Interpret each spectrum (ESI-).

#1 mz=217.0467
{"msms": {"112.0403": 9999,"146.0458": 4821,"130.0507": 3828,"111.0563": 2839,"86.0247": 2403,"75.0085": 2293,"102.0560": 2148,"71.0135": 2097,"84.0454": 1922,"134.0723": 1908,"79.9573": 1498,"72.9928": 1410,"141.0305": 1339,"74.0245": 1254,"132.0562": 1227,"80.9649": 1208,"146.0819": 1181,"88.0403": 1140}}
Ion formula probably C7H9N2O6-. Estimated probability 0.82. RT 12.8 min. Collision energy 77.
Candidates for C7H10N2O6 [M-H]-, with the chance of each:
N,N'-dihydroxy-2,6-dioxoheptanediamide, O=C(CCCC(=O)C(=O)NO)C(=O)NO: 0.04
2-[carbamoyl(formyl)amino]pentanedioic acid, NC(=O)N(C=O)C(CCC(=O)O)C(=O)O: 0.04
NC(C(=O)O)C1(O)CC(C(=O)O)NC1=O (in silico): 0.03
not listed: 0.89
Peak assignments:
146.0458 C5H8NO4- loss of C2HNO2
141.0305 C5H5N2O3- loss of C2H4O3
130.0507 C5H8NO3- loss of C2HNO3
112.0403 C5H6NO2- loss of C2H3NO4
111.0563 C5H7N2O- loss of C2H2O5
102.0560 C4H8NO2- loss of C3HNO4
88.0403 C3H6NO2- loss of C4H3NO4
86.0247 C3H4NO2- loss of C4H5NO4
84.0454 C4H6NO- loss of C3H3NO5
75.0085 C2H3O3- loss of C5H6N2O3
74.0245 C2H4NO2- loss of C5H5NO4
72.9928 C2HO3- loss of C5H8N2O3
71.0135 C3H3O2- loss of C4H6N2O4

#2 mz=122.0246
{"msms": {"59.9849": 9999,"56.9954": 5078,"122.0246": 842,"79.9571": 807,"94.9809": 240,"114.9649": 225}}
Ion formula probably C6H4NO2-. Some main peaks are unassigned, so the spectrum may be mixed. RT 12.8 min. Collision energy 77.

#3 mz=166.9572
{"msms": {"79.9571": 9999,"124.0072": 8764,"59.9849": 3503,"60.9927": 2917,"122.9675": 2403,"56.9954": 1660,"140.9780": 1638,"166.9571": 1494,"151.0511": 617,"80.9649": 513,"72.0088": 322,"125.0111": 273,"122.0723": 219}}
Likely inorganic or metal-containing ion. Estimated probability 0.80. RT 12.8 min. Collision energy 77.

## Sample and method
Organism listed for the study: Mus musculus
Acquired on: Thermo Q Exactive Orbitrap
Preparation in this study: Stool homogenized in 50% acetonitrile, extracted with cold methanol containing labelled internal standards; 10 uL injected on HILIC (ZIC-pHILIC) LC-MS, Q Exactive Orbitrap, full scan with polarity switching, 85-1275 m/z; IDEOM processing.
Sample metadata: material: Feces; chromatography: HILIC; Merck SeQuant ZIC-pHILIC (150 x 2.1mm,5um)
Dataset: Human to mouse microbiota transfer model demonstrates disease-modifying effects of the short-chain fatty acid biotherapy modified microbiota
